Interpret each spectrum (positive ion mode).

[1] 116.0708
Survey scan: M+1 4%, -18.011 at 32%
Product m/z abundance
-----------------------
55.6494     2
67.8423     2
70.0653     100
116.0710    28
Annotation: Ion C5H10NO2+, likely [M+H]+ of C5H9NO2; structure open. Class: Carboxylic acids and derivatives. This scan alone may not settle the call. Estimated probability 0.73. Elutes at 14.3 min. Energy setting: 30.
Fragment ions: m/z 70.0653 C4H8N+ loss of CH2O2 | m/z 116.0710 C5H10NO2+ precursor
Structure candidates for C5H9NO2 [M+H]+, most likely first: Proline, O=C(O)C1CCCN1: 32% | other: 68%

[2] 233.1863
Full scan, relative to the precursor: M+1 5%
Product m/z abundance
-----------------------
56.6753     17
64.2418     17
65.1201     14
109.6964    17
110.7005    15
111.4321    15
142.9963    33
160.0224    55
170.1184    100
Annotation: Tentative composition C11H25N2O3+. Some main peaks are unassigned, so the spectrum may be mixed. Elutes at 14.3 min. Energy setting: 30.

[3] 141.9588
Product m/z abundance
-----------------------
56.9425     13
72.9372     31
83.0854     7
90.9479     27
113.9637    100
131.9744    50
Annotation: Likely inorganic or metal-containing ion. Estimated probability 0.80. The spectrum may be mixed. Elutes at 14.4 min. Energy setting: 30.

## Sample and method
Organism or sample type: Arabidopsis thaliana
MS platform: Thermo Q Exactive HF hybrid Orbitrap
This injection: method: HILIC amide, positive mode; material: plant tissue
Data set: Arabidopsis Nit1 knockout metabolomics
